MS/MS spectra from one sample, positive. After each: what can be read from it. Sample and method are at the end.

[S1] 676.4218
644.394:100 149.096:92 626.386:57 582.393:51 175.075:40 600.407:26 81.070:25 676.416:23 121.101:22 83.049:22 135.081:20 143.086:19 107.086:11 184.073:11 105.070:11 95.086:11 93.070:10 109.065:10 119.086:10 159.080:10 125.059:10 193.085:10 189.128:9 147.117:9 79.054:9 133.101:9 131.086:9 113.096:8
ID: Neutral losses: CH4O to 644.394. Tentative formulas, best first: C41H58NO7+ 0.50. If right, neutral C41H57NO7, [M+H]+. If C41H58NO7+: assigned ions: 644.394 C40H54NO6+, 626.386 C40H52NO5+, 582.393 C39H52NO3+, 193.085 C11H13O3+, 189.128 C13H17O+, 175.075 C11H11O2+, 159.080 C11H11O+, 149.096 C10H13O+, 147.117 C11H15+, 143.086 C11H11+, 135.081 C9H11O+, 133.101 C10H13+, 131.086 C10H11+, 125.059 C7H9O2+, 121.101 C9H13+, 119.086 C9H11+, 113.096 C7H13O+, 109.065 C7H9O+, 107.086 C8H11+, 105.070 C8H9+, 95.086 C7H11+, 93.070 C7H9+, 83.049 C5H7O+, 81.070 C6H9+, 79.054 C6H7+. Observed at 633 s.

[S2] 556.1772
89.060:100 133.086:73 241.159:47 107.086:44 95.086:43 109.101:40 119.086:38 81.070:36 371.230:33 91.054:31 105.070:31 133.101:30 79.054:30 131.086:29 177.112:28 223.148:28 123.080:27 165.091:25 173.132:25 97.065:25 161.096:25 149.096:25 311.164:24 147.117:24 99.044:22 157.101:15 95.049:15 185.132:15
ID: Low-mass fragments fit 173.132 C13H17+, 165.091 C10H13O2+, 157.101 C12H13+, 149.096 C10H13O+, 147.117 C11H15+, 133.101 C10H13+, 133.086 C6H13O3+, 131.086 C10H11+, 123.080 C8H11O+, 119.086 C9H11+, 109.101 C8H13+, 107.086 C8H11+, 105.070 C8H9+, 99.044 C5H7O2+, 97.065 C6H9O+, 95.086 C7H11+, 95.049 C6H7O+, 91.054 C7H7+, 89.060 C4H9O2+, 81.070 C6H9+, 79.054 C6H7+. Observed at 636 s.

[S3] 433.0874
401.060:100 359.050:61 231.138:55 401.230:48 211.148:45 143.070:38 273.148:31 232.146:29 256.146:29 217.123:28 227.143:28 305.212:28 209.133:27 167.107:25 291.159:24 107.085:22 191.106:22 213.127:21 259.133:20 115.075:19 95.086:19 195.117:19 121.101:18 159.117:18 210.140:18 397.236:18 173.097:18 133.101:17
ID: Low-mass fragments fit 159.117 C12H15+, 143.070 C7H11O3+, 133.101 C10H13+, 121.101 C9H13+, 115.075 C6H11O2+, 107.085 C8H11+, 95.086 C7H11+. Observed at 637 s.

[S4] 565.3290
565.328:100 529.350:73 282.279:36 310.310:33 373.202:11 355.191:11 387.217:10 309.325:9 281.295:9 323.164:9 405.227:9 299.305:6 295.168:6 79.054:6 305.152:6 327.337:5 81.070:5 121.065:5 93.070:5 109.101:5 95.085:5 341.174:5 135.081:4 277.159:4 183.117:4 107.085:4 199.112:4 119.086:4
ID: Low-mass fragments fit 135.081 C9H11O+, 121.065 C8H9O+, 119.086 C9H11+, 109.101 C8H13+, 107.085 C8H11+, 95.085 C7H11+, 93.070 C7H9+, 81.070 C6H9+, 79.054 C6H7+. Observed at 644 s.

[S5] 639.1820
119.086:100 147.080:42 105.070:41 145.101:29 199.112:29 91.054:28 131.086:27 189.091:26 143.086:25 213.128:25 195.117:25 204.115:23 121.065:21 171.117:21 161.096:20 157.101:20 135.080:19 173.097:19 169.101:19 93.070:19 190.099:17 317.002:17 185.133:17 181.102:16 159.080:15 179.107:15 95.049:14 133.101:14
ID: Low-mass fragments fit 171.117 C13H15+, 169.101 C13H13+, 157.101 C12H13+, 145.101 C11H13+, 143.086 C11H11+, 135.080 C9H11O+, 133.101 C10H13+, 131.086 C10H11+, 121.065 C8H9O+, 119.086 C9H11+, 105.070 C8H9+, 95.049 C6H7O+, 93.070 C7H9+, 91.054 C7H7+. Observed at 649 s.

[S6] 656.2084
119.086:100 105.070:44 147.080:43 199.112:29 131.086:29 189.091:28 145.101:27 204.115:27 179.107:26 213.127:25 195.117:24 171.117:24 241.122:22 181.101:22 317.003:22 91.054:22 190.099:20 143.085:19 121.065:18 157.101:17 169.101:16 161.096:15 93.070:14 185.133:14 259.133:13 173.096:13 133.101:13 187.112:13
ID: Low-mass fragments fit 171.117 C13H15+, 169.101 C13H13+, 157.101 C12H13+, 145.101 C11H13+, 143.085 C11H11+, 133.101 C10H13+, 131.086 C10H11+, 121.065 C8H9O+, 119.086 C9H11+, 105.070 C8H9+, 93.070 C7H9+, 91.054 C7H7+. Tentative formulas, best first: C43H30NO6+ 0.09. Observed at 650 s.

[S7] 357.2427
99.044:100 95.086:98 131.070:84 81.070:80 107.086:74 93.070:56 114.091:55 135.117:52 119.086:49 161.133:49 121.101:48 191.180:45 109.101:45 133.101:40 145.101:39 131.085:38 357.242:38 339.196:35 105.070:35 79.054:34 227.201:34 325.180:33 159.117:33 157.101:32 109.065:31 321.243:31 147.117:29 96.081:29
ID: Tentative composition C23H33O3+. A better scan would help confirm this. Estimated probability 0.86. Observed at 652 s.
Peak formulas, by exact mass: 79.054 C6H7+; 81.070 C6H9+; 93.070 C7H9+; 95.086 C7H11+; 99.044 C5H7O2+; 105.070 C8H9+; 107.086 C8H11+; 109.065 C7H9O+; 109.101 C8H13+; 119.086 C9H11+; 121.101 C9H13+; 131.070 C6H11O3+; 131.085 C10H11+; 133.101 C10H13+; 135.117 C10H15+; 145.101 C11H13+; 147.117 C11H15+; 157.101 C12H13+; 159.117 C12H15+; 161.133 C12H17+; 191.180 C14H23+; 227.201 C14H27O2+; 357.242 C23H33O3+ (precursor)

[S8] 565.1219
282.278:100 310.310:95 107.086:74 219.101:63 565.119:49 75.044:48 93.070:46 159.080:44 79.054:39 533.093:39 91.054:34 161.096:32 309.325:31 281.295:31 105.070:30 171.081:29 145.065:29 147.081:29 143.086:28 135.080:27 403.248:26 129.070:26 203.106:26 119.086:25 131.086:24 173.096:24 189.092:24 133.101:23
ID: Low-mass fragments fit 143.086 C11H11+, 133.101 C10H13+, 131.086 C10H11+, 129.070 C10H9+, 119.086 C9H11+, 107.086 C8H11+, 105.070 C8H9+, 93.070 C7H9+, 91.054 C7H7+, 79.054 C6H7+, 75.044 C3H7O2+. Observed at 656 s.

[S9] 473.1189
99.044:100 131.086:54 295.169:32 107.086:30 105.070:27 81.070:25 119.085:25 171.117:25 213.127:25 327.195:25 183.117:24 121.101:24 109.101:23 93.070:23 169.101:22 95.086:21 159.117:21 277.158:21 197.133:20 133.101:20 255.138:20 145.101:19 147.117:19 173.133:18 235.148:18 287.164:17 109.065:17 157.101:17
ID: Low-mass fragments fit 173.133 C13H17+, 171.117 C13H15+, 169.101 C13H13+, 159.117 C12H15+, 157.101 C12H13+, 147.117 C11H15+, 145.101 C11H13+, 133.101 C10H13+, 131.086 C10H11+, 121.101 C9H13+, 119.085 C9H11+, 109.101 C8H13+, 109.065 C7H9O+, 107.086 C8H11+, 105.070 C8H9+, 99.044 C5H7O2+, 95.086 C7H11+, 93.070 C7H9+, 81.070 C6H9+. Observed at 660 s.

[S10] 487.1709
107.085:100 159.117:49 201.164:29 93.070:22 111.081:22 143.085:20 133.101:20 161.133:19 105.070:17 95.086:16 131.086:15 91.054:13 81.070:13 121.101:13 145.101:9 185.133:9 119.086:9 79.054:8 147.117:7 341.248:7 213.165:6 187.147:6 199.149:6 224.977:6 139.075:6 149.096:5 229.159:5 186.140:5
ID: Low-mass fragments fit 161.133 C12H17+, 159.117 C12H15+, 149.096 C10H13O+, 147.117 C11H15+, 145.101 C11H13+, 143.085 C11H11+, 133.101 C10H13+, 131.086 C10H11+, 121.101 C9H13+, 119.086 C9H11+, 111.081 C7H11O+, 107.085 C8H11+, 105.070 C8H9+, 95.086 C7H11+, 93.070 C7H9+, 91.054 C7H7+, 81.070 C6H9+, 79.054 C6H7+. Tentative formulas, best first: C36H23O2+ 0.30. Observed at 683 s.

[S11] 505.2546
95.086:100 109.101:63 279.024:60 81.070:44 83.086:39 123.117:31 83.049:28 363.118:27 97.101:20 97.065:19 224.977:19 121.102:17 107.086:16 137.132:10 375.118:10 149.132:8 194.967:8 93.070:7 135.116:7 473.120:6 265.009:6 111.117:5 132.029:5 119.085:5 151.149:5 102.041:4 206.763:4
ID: Tentative formulas, best first: C22H43NaO9P+ 0.52. If right, neutral C22H43O9P, [M+Na]+. If C22H43NaO9P+: fragments: 375.118 C14H25NaO8P+, 363.118 C13H25NaO8P+, 279.024 C7H13NaO8P+, 265.009 C6H11NaO8P+, 224.977 C3H7NaO8P+, 194.967 C2H5NaO7P+, 151.149 C11H19+, 149.132 C11H17+, 137.132 C10H17+, 135.116 C10H15+, 123.117 C9H15+, 121.102 C9H13+, 119.085 C9H11+, 111.117 C8H15+, 109.101 C8H13+, 107.086 C8H11+, 97.101 C7H13+, 97.065 C6H9O+, 95.086 C7H11+, 93.070 C7H9+, 83.086 C6H11+, 83.049 C5H7O+, 81.070 C6H9+. Observed at 702 s.

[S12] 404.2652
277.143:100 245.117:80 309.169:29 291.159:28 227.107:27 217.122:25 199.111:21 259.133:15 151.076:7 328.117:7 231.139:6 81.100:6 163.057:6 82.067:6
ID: Likely formula C20H34O7 ([M+NH4]+, ion C20H38NO7+). Some main peaks are unassigned, so the spectrum may be mixed. Observed at 806 s.

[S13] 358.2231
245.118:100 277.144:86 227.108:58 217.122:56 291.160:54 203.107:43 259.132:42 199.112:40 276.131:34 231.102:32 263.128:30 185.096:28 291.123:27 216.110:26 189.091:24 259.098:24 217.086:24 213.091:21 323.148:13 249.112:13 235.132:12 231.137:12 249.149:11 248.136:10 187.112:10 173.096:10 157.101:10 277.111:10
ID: Tentative composition C18H32NO6+. Estimated probability 0.81. Observed at 807 s.
Peak formulas, by exact mass: 157.101 C12H13+; 173.096 C12H13O+; 185.096 C13H13O+; 187.112 C13H15O+; 189.091 C12H13O2+; 227.108 C15H15O2+; 231.137 C15H19O2+; 245.118 C15H17O3+; 249.149 C15H21O3+; 259.132 C16H19O3+ loss of C2H13NO3; 263.128 C15H19O4+ loss of C3H13NO2; 277.144 C16H21O4+ loss of C2H11NO2; 291.160 C17H23O4+ loss of CH9NO2

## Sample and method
Source given for the study: environmental samples
Mass spectrometer: Q Exactive
Preparation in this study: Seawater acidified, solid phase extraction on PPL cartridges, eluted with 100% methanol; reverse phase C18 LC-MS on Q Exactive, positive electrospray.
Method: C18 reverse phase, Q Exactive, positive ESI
Extract: solid phase extraction (PPL), methanol
Material: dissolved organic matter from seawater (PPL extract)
Dataset: Lab ETNP 2017 and 2018
Accession: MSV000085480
